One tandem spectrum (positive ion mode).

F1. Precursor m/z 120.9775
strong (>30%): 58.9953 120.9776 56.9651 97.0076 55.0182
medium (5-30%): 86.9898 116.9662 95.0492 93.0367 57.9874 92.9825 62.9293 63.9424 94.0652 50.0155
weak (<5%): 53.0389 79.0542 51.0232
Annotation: Losses from the precursor: H2S to 86.9898. Retention time: 367 s.

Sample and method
Source: Homo sapiens
Acquired on: Q Exactive
Run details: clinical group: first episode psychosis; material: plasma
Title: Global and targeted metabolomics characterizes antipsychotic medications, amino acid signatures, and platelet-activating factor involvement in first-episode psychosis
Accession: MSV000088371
